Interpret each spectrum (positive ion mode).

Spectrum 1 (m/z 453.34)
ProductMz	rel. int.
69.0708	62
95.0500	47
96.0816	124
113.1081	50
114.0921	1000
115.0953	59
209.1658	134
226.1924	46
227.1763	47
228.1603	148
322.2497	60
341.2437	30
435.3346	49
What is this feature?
Small ions: 113.1081 C6H13N2+, 96.0816 C6H10N+, 69.0708 C5H9+. Observed at 2.7 min.

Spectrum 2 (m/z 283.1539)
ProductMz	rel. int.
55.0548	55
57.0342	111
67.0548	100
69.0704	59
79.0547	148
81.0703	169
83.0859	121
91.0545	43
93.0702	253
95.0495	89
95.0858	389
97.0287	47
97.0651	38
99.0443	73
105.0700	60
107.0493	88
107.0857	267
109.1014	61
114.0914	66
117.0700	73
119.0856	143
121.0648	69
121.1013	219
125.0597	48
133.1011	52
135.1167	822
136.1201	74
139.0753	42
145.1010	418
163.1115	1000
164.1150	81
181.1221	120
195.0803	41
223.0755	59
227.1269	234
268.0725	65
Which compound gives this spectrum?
Small ions: 119.0856 C9H11+, 117.0700 C9H9+, 109.1014 C8H13+, 107.0857 C8H11+, 105.0700 C8H9+, 95.0858 C7H11+, 93.0702 C7H9+, 83.0859 C6H11+, 81.0703 C6H9+, 79.0547 C6H7+, 69.0704 C5H9+, 67.0548 C5H7+, 57.0342 C3H5O+, 55.0548 C4H7+. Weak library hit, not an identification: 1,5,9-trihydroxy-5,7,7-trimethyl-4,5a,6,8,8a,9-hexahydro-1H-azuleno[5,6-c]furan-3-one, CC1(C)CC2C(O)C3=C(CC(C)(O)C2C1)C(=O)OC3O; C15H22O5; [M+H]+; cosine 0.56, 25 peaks. Observed at 2.8 min.

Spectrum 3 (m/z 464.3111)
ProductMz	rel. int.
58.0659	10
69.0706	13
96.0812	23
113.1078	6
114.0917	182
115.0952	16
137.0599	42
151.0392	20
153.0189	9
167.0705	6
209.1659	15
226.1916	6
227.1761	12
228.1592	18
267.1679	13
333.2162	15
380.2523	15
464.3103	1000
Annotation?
Small ions: 96.0812 C6H10N+, 69.0706 C5H9+, 58.0659 C3H8N+. Observed at 2.7 min.

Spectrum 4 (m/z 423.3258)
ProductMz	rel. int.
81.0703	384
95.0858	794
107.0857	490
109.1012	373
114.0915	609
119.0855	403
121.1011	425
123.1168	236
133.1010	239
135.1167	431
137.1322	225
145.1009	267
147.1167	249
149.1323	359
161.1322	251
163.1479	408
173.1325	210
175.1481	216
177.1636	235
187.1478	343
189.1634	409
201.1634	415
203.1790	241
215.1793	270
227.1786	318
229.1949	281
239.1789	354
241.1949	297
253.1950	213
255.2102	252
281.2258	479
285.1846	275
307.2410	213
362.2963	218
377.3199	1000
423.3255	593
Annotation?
Small ions: 119.0855 C9H11+, 109.1012 C8H13+, 107.0857 C8H11+, 95.0858 C7H11+, 81.0703 C6H9+. Observed at 2.7 min.

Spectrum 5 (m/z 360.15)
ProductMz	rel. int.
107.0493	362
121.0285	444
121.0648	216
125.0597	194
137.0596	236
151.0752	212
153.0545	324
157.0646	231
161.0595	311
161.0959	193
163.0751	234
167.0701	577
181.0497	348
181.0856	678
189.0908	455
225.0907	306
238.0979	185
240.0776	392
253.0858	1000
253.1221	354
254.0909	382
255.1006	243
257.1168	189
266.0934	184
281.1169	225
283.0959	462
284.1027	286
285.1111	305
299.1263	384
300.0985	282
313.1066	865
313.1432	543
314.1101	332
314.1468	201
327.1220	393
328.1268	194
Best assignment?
Tentative composition C20H23O6+. The selected precursor is its M+1 isotope peak. Observed at 2.8 min.

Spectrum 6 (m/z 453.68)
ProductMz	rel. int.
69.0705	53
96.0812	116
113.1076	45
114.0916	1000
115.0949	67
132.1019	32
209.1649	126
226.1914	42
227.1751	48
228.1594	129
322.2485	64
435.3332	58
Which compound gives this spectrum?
Small ions: 96.0812 C6H10N+, 69.0705 C5H9+. Observed at 2.7 min.

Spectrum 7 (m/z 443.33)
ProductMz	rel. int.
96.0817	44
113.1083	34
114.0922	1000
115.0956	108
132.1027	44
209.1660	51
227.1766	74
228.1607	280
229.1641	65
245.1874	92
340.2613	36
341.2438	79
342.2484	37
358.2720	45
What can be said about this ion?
Unassigned. Observed at 2.7 min.

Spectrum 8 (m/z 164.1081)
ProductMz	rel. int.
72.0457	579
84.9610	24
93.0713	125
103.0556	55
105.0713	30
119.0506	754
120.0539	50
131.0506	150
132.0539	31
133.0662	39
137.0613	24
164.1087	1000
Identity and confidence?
Small ions: 103.0556 C8H7+, 93.0713 C7H9+, 72.0457 C3H6NO+. Observed at 2.7 min.

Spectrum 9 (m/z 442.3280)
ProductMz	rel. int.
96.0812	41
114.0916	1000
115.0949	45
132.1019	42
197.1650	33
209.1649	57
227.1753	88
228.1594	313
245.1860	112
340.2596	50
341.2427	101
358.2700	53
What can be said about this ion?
Unknown. Observed at 2.7 min.

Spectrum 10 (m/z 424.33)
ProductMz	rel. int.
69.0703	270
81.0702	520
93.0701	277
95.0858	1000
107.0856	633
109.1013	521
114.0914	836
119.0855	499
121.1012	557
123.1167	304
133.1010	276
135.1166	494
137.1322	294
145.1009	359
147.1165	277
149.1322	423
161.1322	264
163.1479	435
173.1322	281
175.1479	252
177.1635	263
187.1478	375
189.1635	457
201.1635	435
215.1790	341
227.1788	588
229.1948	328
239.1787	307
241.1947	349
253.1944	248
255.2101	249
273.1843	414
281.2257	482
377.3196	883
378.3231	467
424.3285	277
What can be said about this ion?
Small ions: 109.1013 C8H13+, 107.0856 C8H11+, 95.0858 C7H11+, 93.0701 C7H9+, 81.0702 C6H9+, 69.0703 C5H9+. Observed at 2.8 min.

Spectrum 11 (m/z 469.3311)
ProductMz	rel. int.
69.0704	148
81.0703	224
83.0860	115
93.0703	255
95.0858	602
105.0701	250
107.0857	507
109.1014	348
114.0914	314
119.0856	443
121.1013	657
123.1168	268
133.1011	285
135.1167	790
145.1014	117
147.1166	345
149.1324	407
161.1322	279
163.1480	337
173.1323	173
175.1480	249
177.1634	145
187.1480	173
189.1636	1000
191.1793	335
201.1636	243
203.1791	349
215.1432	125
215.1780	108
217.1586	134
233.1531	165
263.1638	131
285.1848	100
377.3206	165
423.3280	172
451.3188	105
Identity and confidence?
Small ions: 119.0856 C9H11+, 109.1014 C8H13+, 107.0857 C8H11+, 105.0701 C8H9+, 95.0858 C7H11+, 93.0703 C7H9+, 83.0860 C6H11+, 81.0703 C6H9+, 69.0704 C5H9+. Observed at 2.7 min.

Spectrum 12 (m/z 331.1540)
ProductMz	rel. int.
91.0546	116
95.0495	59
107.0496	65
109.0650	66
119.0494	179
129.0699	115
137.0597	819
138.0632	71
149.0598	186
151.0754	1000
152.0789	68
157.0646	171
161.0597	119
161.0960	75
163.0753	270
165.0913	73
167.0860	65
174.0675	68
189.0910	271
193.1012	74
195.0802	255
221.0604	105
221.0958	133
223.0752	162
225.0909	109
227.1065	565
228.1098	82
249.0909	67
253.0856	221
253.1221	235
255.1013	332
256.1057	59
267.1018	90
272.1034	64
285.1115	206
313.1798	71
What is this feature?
Small ions: 129.0699 C10H9+, 91.0546 C7H7+. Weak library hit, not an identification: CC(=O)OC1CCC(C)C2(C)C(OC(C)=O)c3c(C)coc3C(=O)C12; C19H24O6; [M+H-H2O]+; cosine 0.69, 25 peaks. Observed at 2.7 min.

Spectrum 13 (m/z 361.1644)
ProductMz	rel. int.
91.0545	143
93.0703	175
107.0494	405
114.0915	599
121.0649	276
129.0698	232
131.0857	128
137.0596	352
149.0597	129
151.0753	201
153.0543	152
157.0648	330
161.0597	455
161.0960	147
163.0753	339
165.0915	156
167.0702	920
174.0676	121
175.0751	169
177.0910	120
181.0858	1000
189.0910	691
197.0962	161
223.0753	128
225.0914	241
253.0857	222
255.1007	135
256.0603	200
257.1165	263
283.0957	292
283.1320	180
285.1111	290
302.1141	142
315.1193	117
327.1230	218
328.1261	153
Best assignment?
Possibly a dimer of the ion at 181.0858. Small ions: 131.0857 C10H11+, 93.0703 C7H9+, 91.0545 C7H7+. Observed at 2.6 min.

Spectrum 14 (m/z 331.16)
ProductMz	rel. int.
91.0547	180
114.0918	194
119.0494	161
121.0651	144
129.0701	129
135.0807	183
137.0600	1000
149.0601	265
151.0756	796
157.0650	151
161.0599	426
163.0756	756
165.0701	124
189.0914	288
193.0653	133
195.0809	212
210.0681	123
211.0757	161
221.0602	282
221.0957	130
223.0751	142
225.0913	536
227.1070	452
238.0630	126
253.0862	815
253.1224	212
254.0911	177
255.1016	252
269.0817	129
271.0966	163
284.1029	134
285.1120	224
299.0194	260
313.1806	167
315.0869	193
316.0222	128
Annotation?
Reads as calcium adduct ion (CaC15H31O3S+). Observed at 2.7 min.

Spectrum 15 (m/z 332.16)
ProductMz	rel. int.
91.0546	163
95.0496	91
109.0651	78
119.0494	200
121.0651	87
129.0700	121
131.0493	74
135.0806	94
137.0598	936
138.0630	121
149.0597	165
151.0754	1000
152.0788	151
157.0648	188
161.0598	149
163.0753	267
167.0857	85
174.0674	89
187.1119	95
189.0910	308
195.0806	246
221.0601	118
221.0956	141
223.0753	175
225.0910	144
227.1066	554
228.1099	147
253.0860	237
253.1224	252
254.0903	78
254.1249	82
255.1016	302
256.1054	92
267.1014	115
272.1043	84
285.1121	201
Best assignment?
Reads as calcium adduct ion (CaC11H29N2O5Na+). Observed at 2.7 min.

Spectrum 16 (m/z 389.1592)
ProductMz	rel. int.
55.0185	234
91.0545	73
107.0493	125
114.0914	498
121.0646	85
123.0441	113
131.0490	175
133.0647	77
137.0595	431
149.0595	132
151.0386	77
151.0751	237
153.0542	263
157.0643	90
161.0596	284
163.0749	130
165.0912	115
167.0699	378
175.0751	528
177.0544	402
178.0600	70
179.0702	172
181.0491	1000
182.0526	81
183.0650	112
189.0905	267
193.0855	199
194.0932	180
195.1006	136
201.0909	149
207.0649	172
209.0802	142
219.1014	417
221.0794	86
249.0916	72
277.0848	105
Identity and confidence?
Small ions: 91.0545 C7H7+, 55.0185 C3H3O+. Observed at 2.8 min.

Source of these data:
Organism: Euphorbiaceae
MS platform: Q-Exactive Plus
Preparation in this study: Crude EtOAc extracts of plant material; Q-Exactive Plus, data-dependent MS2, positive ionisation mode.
Setting: New Caledonia
Material: plant crude extract
Method: Q-Exactive Plus, ddMS2, positive mode
Extract: ethyl acetate
Title: New Caledonian Euphorbiaceae part1
Repository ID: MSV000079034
